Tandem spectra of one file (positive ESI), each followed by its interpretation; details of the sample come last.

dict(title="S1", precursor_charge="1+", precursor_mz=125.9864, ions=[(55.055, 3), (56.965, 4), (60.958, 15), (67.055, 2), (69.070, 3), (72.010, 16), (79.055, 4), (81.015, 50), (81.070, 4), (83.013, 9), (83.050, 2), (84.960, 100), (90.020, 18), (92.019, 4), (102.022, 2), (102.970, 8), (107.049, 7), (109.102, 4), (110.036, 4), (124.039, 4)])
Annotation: Formula: undetermined. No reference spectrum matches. Retention time: 45.6 min.

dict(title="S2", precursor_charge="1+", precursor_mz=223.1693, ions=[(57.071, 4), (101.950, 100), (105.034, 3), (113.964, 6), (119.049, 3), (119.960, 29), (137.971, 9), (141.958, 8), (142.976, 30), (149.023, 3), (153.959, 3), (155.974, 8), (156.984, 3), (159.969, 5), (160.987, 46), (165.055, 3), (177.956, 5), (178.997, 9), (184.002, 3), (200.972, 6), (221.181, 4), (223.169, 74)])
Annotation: Ion formula probably C14H23O2+. This spectrum alone may not be enough to confirm it. Much of the strong signal is not assigned to this ion. Retention time: 45.7 min.

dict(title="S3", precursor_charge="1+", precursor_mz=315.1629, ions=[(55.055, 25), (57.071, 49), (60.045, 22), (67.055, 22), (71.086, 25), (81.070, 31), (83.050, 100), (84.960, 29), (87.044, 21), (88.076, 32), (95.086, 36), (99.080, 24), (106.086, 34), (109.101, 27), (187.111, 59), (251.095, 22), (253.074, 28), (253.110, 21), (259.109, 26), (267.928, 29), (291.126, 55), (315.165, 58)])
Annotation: Small ions: 109.101 C8H13+, 106.086 C4H12NO2+, 99.080 C6H11O+, 95.086 C7H11+, 88.076 C4H10NO+, 87.044 C4H7O2+, 83.050 C5H7O+, 81.070 C6H9+, 71.086 C5H11+, 67.055 C5H7+, 60.045 C2H6NO+, 55.055 C4H7+. Formula: undetermined. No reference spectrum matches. Retention time: 45.6 min.

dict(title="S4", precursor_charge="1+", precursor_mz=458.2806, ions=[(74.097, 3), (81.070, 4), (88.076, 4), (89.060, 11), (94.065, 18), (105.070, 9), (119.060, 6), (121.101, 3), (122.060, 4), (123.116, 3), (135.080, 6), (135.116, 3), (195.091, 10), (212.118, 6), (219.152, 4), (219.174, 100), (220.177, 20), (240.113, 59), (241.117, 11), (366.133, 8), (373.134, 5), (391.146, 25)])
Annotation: Small ions: 119.060 C7H7N2+, 105.070 C8H9+, 94.065 C6H8N+, 89.060 C4H9O2+. Formula: undetermined. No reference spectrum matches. Retention time: 45.6 min.

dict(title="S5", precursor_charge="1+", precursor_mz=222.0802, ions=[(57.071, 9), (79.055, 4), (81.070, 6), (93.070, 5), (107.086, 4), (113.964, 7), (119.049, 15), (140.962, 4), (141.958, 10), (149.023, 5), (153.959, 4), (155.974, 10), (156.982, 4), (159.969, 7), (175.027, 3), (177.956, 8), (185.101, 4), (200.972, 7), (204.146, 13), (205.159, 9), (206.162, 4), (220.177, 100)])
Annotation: Small ions: 93.070 C7H9+, 81.070 C6H9+. Formula: undetermined. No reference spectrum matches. Retention time: 45.6 min.

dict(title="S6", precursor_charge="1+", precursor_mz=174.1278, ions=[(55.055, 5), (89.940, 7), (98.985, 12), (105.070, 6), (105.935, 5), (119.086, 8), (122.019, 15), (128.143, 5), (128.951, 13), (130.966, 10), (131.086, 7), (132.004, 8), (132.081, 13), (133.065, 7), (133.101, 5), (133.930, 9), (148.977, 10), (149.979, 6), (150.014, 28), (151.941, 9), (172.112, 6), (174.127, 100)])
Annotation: Ion formula probably C12H16N+. This spectrum alone may not be enough to confirm it. Retention time: 45.7 min.

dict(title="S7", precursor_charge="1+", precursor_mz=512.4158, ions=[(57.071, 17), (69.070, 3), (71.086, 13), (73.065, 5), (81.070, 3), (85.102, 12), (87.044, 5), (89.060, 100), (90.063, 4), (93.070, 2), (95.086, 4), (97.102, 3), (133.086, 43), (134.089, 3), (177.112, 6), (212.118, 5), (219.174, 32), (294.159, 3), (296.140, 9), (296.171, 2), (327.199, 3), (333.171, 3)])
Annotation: Ion formula probably C26H58NO8+. Retention time: 45.6 min.
Annotated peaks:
  57.071: C4H9+
  71.086: C5H11+
  73.065: C4H9O+
  85.102: C6H13+
  87.044: C4H7O2+
  89.060: C4H9O2+
  133.086: C6H13O3+
  177.112: C8H17O4+
  219.174: C15H23O+
Chance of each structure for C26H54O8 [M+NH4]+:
  Dodecylheptaglycol, CCCCCCCCCCCCOCCOCCOCCOCCOCCOCCOCCO (0.35)
  not listed (0.65)

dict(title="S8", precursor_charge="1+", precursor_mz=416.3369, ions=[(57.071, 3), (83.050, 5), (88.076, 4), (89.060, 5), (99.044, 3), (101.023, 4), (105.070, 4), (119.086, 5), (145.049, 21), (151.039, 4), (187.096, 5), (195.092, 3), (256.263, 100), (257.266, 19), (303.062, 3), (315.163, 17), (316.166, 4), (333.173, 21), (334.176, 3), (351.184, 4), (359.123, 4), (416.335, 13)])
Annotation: Ion formula probably C23H46NO5+. Retention time: 45.6 min.
Annotated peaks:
  83.050: C5H7O+
  101.023: C4H5O3+
  119.086: C9H11+
  145.049: C6H9O4+
  187.096: C9H15O4+
  256.263: C16H34NO+
  416.335: precursor

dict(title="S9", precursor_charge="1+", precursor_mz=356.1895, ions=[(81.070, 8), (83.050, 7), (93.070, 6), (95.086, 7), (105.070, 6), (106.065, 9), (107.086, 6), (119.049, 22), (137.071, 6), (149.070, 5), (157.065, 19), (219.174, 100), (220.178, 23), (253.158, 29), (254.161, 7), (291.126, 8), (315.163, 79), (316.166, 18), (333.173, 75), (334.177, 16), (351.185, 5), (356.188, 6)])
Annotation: Small ions: 137.071 C7H9N2O+, 107.086 C8H11+, 106.065 C7H8N+, 105.070 C8H9+, 95.086 C7H11+, 93.070 C7H9+, 81.070 C6H9+. Formula: undetermined. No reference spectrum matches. Retention time: 45.6 min.

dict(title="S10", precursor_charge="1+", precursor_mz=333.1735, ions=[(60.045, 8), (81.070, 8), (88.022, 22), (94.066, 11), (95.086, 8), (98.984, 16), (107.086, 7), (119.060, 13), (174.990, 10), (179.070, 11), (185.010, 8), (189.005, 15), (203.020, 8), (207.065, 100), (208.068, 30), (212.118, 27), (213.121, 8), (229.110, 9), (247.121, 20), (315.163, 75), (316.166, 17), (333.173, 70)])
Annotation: Losses from the precursor: H2O to 315.163. Small ions: 119.060 C7H7N2+, 107.086 C8H11+, 95.086 C7H11+, 94.066 C6H8N+, 81.070 C6H9+. Formula: undetermined. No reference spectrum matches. Retention time: 45.6 min.

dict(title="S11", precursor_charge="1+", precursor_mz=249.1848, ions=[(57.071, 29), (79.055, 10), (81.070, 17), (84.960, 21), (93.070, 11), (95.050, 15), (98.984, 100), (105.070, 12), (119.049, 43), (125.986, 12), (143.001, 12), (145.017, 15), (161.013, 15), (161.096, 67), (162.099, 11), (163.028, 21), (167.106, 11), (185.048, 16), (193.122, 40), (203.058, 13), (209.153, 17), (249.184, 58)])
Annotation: Ion C16H25O2+, likely [M+H]+ of C16H24O2; structure open. Retention time: 45.6 min.
Annotated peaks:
  57.071: C4H9+
  79.055: C6H7+
  81.070: C6H9+
  93.070: C7H9+
  95.050: C6H7O+
  105.070: C8H9+
  119.049: C8H7O+
  161.096: C11H13O+ (C5H12O lost)
  167.106: C10H15O2+ (C6H10 lost)
  193.122: C12H17O2+ (C4H8 lost)
  209.153: C13H21O2+ (C3H4 lost)
  249.184: precursor

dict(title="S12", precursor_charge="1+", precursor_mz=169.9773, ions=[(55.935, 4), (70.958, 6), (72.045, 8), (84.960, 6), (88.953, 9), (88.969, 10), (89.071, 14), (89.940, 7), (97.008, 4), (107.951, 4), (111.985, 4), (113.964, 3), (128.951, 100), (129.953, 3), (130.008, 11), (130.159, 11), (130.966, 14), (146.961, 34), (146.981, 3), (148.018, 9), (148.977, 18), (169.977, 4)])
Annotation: Likely inorganic or metal-containing ion. Retention time: 45.6 min.

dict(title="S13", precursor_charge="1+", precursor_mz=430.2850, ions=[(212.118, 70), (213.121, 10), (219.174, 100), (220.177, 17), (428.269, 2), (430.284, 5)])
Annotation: Ion formula probably C28H36N3O+. Retention time: 45.6 min.
Annotated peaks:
  212.118: C13H14N3+
  219.174: C15H23O+
  430.284: precursor
Chance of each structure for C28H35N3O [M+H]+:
  CC(C)(C)c1cc(CNC(=Nc2ccccc2)Nc2ccccc2)cc(C(C)(C)C)c1O (in silico) (0.13)
  not listed (0.87)

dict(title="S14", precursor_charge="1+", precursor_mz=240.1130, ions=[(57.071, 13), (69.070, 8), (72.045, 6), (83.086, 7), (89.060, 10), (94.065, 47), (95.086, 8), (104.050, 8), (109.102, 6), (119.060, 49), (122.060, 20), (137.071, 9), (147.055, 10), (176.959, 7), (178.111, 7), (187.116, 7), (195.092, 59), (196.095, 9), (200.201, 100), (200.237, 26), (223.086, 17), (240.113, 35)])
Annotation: Ion C14H14N3O+, likely [M+H]+ of C14H13N3O; structure open. Retention time: 45.6 min.
Annotated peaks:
  57.071: C4H9+
  69.070: C5H9+
  72.045: C3H6NO+
  94.065: C6H8N+
  104.050: C7H6N+
  119.060: C7H7N2+
  122.060: C7H8NO+
  137.071: C7H9N2O+
  147.055: C8H7N2O+ (C6H7N lost)
  195.092: C13H11N2+ (CH3NO lost)
  223.086: C14H11N2O+ (NH3 lost)
  240.113: precursor

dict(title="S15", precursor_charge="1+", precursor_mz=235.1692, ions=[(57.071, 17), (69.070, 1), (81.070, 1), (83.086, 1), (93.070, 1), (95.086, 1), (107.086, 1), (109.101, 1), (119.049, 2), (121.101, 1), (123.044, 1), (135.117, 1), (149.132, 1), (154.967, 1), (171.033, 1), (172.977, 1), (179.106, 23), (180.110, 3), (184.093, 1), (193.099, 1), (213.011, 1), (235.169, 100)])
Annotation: Tentatively 3,5-Ditert-butyl-4-hydroxybenzaldehyde, CC(C)(C)c1cc(C=O)cc(C(C)(C)C)c1O or a related isomer (C15H22O2, [M+H]+). Retention time: 45.7 min.
Annotated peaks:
  57.071: C4H9+
  81.070: C6H9+
  83.086: C6H11+
  119.049: C8H7O+
  121.101: C9H13+
  179.106: C11H15O2+ (C4H8 lost)
  235.169: precursor
Chance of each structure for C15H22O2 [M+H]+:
  3,5-Ditert-butyl-4-hydroxybenzaldehyde, CC(C)(C)c1cc(C=O)cc(C(C)(C)C)c1O (0.43)
  3,5-Di-tert-butylsalicylaldehyde, CC(C)(C)c1cc(C=O)c(O)c(C(C)(C)C)c1 (0.06)
  not listed (0.51)

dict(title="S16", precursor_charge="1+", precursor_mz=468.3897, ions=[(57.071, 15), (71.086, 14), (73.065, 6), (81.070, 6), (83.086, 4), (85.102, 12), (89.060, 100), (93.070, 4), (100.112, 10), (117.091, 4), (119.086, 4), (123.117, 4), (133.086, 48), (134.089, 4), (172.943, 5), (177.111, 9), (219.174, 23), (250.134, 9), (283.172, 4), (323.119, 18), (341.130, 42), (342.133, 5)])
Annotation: Ion formula probably C24H54NO7+. Retention time: 45.7 min.
Annotated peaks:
  57.071: C4H9+
  71.086: C5H11+
  73.065: C4H9O+
  81.070: C6H9+
  83.086: C6H11+
  85.102: C6H13+
  93.070: C7H9+
  117.091: C6H13O2+
  219.174: C15H23O+
Chance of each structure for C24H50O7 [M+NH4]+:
  Hexaethylene glycol monododecyl ether, CCCCCCCCCCCCOCCOCCOCCOCCOCCOCCO (0.38)
  CCCCCCCCOCCOCCOCCOCCOCCOCCCCCCO (0.04)
  not listed (0.58)

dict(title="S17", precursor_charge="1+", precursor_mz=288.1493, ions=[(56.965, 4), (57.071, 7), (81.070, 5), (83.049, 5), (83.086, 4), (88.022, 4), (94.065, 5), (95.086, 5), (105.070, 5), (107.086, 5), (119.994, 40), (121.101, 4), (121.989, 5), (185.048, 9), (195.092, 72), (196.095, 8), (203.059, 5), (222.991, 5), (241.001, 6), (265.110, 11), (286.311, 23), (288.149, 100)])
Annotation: Tentatively Triphenylguanidine, c1ccc(N=C(Nc2ccccc2)Nc2ccccc2)cc1 or a related isomer (C19H17N3, [M+H]+). Retention time: 45.6 min.

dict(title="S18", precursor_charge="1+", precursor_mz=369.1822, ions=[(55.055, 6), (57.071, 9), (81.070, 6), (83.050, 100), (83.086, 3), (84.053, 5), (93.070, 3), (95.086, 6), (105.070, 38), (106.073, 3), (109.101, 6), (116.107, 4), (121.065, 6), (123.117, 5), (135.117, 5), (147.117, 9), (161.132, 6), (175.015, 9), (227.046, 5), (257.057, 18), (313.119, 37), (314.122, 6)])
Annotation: Losses from the precursor: C4H8 to 313.119. Small ions: 161.132 C12H17+, 147.117 C11H15+, 123.117 C9H15+, 121.065 C8H9O+, 109.101 C8H13+, 105.070 C8H9+, 95.086 C7H11+, 83.050 C5H7O+, 81.070 C6H9+. Formula: undetermined. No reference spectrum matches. Retention time: 45.6 min.

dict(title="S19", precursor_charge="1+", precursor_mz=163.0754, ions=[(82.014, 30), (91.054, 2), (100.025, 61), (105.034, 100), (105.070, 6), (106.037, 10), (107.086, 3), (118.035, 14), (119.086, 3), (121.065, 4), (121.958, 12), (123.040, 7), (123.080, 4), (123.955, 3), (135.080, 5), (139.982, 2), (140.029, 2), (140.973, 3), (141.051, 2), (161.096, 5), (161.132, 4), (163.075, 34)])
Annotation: Composition C10H11O2+; not identified further. Retention time: 45.6 min.

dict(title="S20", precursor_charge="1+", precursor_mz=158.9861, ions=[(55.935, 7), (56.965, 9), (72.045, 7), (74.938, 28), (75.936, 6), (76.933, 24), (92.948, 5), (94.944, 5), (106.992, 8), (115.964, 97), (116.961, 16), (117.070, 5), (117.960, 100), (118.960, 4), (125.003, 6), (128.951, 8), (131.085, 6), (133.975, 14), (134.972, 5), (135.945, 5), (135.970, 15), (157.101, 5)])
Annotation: Likely inorganic or metal-containing ion. Retention time: 45.6 min.

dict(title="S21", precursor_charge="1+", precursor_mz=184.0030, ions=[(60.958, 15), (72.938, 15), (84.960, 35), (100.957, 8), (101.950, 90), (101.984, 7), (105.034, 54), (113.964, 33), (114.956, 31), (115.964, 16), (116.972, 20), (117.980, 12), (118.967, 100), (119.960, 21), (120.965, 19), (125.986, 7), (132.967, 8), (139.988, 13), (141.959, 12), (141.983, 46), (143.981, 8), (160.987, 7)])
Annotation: Likely inorganic or metal-containing ion. Retention time: 45.6 min.

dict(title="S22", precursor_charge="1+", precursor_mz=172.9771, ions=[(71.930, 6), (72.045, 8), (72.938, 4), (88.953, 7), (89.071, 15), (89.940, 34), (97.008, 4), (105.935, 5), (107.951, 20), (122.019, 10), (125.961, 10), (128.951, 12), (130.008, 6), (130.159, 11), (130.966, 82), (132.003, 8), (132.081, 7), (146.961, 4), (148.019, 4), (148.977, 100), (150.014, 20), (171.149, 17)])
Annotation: Likely inorganic or metal-containing ion. Retention time: 45.6 min.

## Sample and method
Organism: Nelumbo nucifera
Instrument: Q Exactive
Study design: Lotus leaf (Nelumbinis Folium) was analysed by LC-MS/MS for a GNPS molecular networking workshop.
Material: leaf
Method: Q Exactive
Data set: Workshop molecular network
